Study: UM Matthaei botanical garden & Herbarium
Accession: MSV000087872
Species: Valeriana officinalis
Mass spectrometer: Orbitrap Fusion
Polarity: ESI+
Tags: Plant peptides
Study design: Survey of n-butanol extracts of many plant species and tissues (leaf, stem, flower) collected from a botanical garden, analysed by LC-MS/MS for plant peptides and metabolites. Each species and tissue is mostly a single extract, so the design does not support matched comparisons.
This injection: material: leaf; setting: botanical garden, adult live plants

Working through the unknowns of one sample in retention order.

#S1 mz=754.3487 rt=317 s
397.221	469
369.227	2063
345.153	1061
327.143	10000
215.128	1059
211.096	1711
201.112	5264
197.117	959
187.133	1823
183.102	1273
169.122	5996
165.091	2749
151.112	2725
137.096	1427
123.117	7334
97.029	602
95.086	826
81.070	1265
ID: Ion formula probably C33H56NO18+. Confidence 0.67.
Assigned peaks: 369.227: C20H33O6+ | 345.153: C26H19N+• | 215.128: C11H19O4+ | 211.096: C11H15O4+ | 201.112: C10H17O4+ | 197.117: C11H17O3+ | 187.133: C10H19O3+ | 183.102: C10H15O3+ | 169.122: C10H17O2+ | 165.091: C10H13O2+ | 151.112: C10H15O+ | 137.096: C9H13O+ | 123.117: C9H15+ | 97.029: C5H5O2+ | 95.086: C7H11+ | 81.070: C6H9+

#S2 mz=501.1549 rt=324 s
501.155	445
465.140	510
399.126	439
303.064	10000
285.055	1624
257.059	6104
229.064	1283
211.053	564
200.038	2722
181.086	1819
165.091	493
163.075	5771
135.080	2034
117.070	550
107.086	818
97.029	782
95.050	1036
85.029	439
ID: Ion formula C29H25O8+; adduct and structure open. A better scan would help confirm this.

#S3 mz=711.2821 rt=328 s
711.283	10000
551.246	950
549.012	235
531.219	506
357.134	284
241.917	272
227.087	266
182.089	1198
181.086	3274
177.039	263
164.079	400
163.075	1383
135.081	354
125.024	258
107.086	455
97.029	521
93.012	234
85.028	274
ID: Neutral losses: C6H12O6 to 531.219. Low-mass fragments fit 125.024 C6H5O3+, 107.086 C8H11+, 97.029 C5H5O2+, 85.028 C4H5O2+. No confident formula. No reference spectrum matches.

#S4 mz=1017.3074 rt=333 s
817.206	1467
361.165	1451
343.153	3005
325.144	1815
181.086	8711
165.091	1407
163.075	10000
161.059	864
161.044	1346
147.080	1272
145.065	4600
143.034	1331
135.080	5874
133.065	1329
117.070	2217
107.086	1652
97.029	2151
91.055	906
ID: Low-mass fragments fit 117.070 C9H9+, 107.086 C8H11+, 97.029 C5H5O2+, 91.055 C7H7+. No confident formula. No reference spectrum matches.

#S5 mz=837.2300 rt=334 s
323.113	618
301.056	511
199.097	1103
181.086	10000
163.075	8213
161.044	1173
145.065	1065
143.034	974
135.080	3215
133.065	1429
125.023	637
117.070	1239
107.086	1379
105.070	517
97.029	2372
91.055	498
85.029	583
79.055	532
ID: Low-mass fragments fit 117.070 C9H9+, 107.086 C8H11+, 105.070 C8H9+, 97.029 C5H5O2+, 85.029 C4H5O2+, 79.055 C6H7+. No confident formula. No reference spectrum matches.

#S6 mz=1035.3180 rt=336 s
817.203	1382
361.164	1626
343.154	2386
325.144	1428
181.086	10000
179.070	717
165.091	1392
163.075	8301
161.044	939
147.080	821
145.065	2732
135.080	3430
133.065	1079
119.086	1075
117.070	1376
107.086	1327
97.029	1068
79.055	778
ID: Low-mass fragments fit 119.086 C9H11+, 117.070 C9H9+, 107.086 C8H11+, 97.029 C5H5O2+, 79.055 C6H7+. No confident formula. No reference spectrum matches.

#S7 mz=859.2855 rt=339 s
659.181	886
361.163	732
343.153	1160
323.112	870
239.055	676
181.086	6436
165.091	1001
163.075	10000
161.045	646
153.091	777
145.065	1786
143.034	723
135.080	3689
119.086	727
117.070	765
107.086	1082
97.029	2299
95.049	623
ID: Ion formula probably C38H51O22+. Confidence 0.63.
Assigned peaks: 239.055: C11H11O6+ | 181.086: C10H13O3+ | 165.091: C10H13O2+ | 163.075: C10H11O2+ | 161.045: C6H9O5+ | 153.091: C9H13O2+ | 145.065: C10H9O+ | 143.034: C6H7O4+ | 135.080: C9H11O+ | 119.086: C9H11+ | 117.070: C9H9+ | 107.086: C8H11+ | 97.029: C5H5O2+ | 95.049: C6H7O+

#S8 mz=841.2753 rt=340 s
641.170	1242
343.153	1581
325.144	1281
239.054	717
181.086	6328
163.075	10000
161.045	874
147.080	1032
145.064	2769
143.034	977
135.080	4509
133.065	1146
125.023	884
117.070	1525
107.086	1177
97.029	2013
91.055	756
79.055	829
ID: Ion formula probably C38H49O21+. Confidence 0.58.
Assigned peaks: 325.144: C20H21O4+ | 163.075: C10H11O2+ | 161.045: C6H9O5+ | 147.080: C10H11O+ | 145.064: C10H9O+ | 143.034: C6H7O4+ | 135.080: C9H11O+ | 133.065: C9H9O+ | 125.023: C6H5O3+ | 117.070: C9H9+ | 107.086: C8H11+ | 97.029: C5H5O2+ | 91.055: C7H7+ | 79.055: C6H7+

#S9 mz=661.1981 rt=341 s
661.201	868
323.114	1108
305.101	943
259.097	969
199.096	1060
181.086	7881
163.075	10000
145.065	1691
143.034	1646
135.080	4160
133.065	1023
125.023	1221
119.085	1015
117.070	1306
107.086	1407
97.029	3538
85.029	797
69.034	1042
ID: Ion formula probably C28H37O18+. Confidence 0.61.
Assigned peaks: 661.201: precursor | 323.114: C16H19O7+ | 259.097: C15H15O4+ | 199.096: C10H15O4+ | 181.086: C10H13O3+ | 163.075: C10H11O2+ | 145.065: C10H9O+ | 143.034: C6H7O4+ | 135.080: C9H11O+ | 133.065: C9H9O+ | 125.023: C6H5O3+ | 119.085: C9H11+ | 117.070: C9H9+ | 107.086: C8H11+ | 97.029: C5H5O2+ | 85.029: C4H5O2+ | 69.034: C4H5O+

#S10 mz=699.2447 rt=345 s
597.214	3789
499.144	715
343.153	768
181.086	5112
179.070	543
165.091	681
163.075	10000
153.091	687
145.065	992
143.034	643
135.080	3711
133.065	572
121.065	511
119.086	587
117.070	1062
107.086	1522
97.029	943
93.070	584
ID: Low-mass fragments fit 121.065 C8H9O+, 119.086 C9H11+, 117.070 C9H9+, 107.086 C8H11+, 97.029 C5H5O2+, 93.070 C7H9+. No confident formula. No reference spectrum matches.

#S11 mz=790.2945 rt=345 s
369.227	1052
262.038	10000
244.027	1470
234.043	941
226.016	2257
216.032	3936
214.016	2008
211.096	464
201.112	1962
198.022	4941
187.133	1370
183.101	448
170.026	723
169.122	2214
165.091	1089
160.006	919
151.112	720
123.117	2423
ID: Low-mass fragments fit 151.112 C10H15O+, 123.117 C9H15+. No confident formula. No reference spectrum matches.

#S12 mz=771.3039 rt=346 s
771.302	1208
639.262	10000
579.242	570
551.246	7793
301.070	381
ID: Ion formula probably C34H52NaO18+. Confidence 0.51.
Assigned peaks: 771.302: precursor | 639.262: C29H44NaO14+ (loss of C5H8O4) | 579.242: C27H40NaO12+ (loss of C7H12O6)

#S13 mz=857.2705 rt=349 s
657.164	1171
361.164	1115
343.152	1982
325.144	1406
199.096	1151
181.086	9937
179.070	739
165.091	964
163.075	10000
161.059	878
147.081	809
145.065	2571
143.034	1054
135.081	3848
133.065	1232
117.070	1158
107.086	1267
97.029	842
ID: Ion formula probably C38H49O22+. Confidence 0.83.
Assigned peaks: 325.144: C20H21O4+ | 199.096: C10H15O4+ | 181.086: C10H13O3+ | 179.070: C10H11O3+ | 165.091: C10H13O2+ | 163.075: C10H11O2+ | 147.081: C10H11O+ | 145.065: C10H9O+ | 143.034: C6H7O4+ | 135.081: C9H11O+ | 133.065: C9H9O+ | 117.070: C9H9+ | 107.086: C8H11+ | 97.029: C5H5O2+

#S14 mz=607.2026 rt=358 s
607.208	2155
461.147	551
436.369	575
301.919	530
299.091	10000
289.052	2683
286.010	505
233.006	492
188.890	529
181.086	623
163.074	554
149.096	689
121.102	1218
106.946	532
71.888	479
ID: Ion formula probably C29H35O14+. Confidence 0.85.
Candidates for C29H34O14 [M+H]+, with the chance of each: COc1ccc(-c2coc3cc(OC4OC(COC5OC(CO)C(O)CC5O)C(O)C(O)C4O)c(OC)cc3c2=O)cc1: 16% | COc1ccc(-c2coc3cc(OC4OC(COC5OC(C)C(O)C(O)C5O)C(O)C(O)C4O)c(OC)cc3c2=O)cc1: 6% | COc1ccc(-c2coc3c(OC4OC(COC5OC(C)C(O)C(O)C5O)C(O)C(O)C4O)c(OC)ccc3c2=O)cc1: 6% | COc1ccc(-c2cc(=O)c3c(OC4OC(COC5OC(C)C(O)C(O)C5O)C(O)C(O)C4O)cc(OC)cc3o2)cc1: 3% | none of these: 69%
Assigned peaks: 607.208: precursor | 461.147: C23H25O10+ (loss of C6H10O4) | 299.091: C17H15O5+ | 181.086: C10H13O3+ | 149.096: C10H13O+ | 121.102: C9H13+

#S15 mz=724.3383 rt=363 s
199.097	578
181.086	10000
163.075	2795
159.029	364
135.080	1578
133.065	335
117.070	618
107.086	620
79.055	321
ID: Ion formula probably C32H54NO17+. Confidence 0.51.
Assigned peaks: 199.097: C10H15O4+ | 181.086: C10H13O3+ | 163.075: C10H11O2+ | 135.080: C9H11O+ | 117.070: C9H9+ | 107.086: C8H11+

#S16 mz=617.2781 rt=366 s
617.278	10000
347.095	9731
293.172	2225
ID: Ion formula probably C27H46NaO14+. Confidence 0.74.
Assigned peaks: 617.278: precursor | 347.095: C12H20NaO10+

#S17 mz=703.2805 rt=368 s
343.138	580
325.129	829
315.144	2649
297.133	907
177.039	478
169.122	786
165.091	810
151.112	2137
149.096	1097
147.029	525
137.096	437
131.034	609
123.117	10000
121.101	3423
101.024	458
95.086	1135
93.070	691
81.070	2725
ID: Ion formula probably C32H47O17+. Confidence 0.58.
Assigned peaks: 325.129: C16H21O7+ | 177.039: C6H9O6+ | 169.122: C10H17O2+ | 165.091: C10H13O2+ | 151.112: C10H15O+ | 149.096: C10H13O+ | 147.029: C5H7O5+ | 137.096: C9H13O+ | 131.034: C5H7O4+ | 123.117: C9H15+ | 121.101: C9H13+ | 101.024: C4H5O3+ | 95.086: C7H11+ | 93.070: C7H9+ | 81.070: C6H9+

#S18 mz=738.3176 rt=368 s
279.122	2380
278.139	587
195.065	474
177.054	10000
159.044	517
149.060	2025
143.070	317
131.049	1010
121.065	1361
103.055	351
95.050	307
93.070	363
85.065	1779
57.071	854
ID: Ion formula probably C32H52NO18+. Confidence 0.81.
Assigned peaks: 278.139: C15H20NO4+ | 177.054: C10H9O3+ | 159.044: C10H7O2+ | 149.060: C9H9O2+ | 131.049: C9H7O+ | 121.065: C8H9O+ | 85.065: C5H9O+ | 57.071: C4H9+

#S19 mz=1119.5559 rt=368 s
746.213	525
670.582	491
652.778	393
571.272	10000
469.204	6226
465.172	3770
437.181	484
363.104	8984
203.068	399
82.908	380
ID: Ion formula C54H87O24+; adduct and structure open. Likely class: Prenol lipids. A better scan would help confirm this. Confidence 0.93.
Assigned peaks: 469.204: C30H29O5+ | 465.172: C30H25O5+ | 437.181: C22H29O9+ | 363.104: C25H15O3+

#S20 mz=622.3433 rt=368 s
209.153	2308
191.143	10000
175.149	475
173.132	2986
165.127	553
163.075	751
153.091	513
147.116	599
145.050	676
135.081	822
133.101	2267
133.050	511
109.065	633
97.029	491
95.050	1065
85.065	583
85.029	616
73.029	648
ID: C29H52NO13+; most likely C29H48O13 as [M+NH4]+. No structure assigned. Confidence 0.71.
Assigned peaks: 191.143: C13H19O+ | 175.149: C13H19+ | 173.132: C13H17+ | 163.075: C10H11O2+ | 153.091: C9H13O2+ | 147.116: C11H15+ | 145.050: C6H9O4+ | 135.081: C9H11O+ | 133.101: C10H13+ | 133.050: C5H9O4+ | 109.065: C7H9O+ | 97.029: C5H5O2+ | 95.050: C6H7O+ | 85.065: C5H9O+ | 85.029: C4H5O2+ | 73.029: C3H5O2+

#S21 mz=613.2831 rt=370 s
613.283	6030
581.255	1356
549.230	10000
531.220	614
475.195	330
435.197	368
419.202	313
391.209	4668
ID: Ion formula probably C28H46NaO13+. This ion alone may not settle the call. Confidence 0.54.
Assigned peaks: 613.283: precursor | 391.209: C20H32NaO6+

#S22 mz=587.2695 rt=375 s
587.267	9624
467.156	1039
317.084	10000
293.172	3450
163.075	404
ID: C26H44NaO13+; most likely C26H44O13 as [M+Na]+. No structure assigned. This ion alone may not settle the call. Confidence 0.81.
Assigned peaks: 587.267: precursor | 317.084: C11H18NaO9+ | 293.172: C15H26NaO4+ | 163.075: C10H11O2+

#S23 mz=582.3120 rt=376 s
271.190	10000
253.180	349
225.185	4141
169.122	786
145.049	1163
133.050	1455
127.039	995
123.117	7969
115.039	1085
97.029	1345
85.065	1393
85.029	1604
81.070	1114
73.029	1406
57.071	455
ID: C26H48NO13+; most likely C26H44O13 as [M+NH4]+. No structure assigned. Confidence 0.97.
Assigned peaks: 225.185: C14H25O2+ | 169.122: C10H17O2+ | 145.049: C6H9O4+ | 133.050: C5H9O4+ | 127.039: C6H7O3+ | 123.117: C9H15+ | 115.039: C5H7O3+ | 97.029: C5H5O2+ | 85.065: C5H9O+ | 85.029: C4H5O2+ | 81.070: C6H9+ | 73.029: C3H5O2+ | 57.071: C4H9+

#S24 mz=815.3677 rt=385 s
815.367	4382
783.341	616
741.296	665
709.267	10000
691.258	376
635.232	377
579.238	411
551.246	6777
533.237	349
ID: Ion formula probably C39H59O18+. This ion alone may not settle the call.

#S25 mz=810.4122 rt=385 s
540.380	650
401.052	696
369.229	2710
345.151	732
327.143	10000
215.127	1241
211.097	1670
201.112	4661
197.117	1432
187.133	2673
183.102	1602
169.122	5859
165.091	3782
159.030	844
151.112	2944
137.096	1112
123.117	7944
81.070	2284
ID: Low-mass fragments fit 159.030 C6H7O5+, 123.117 C9H15+, 81.070 C6H9+. No confident formula. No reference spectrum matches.
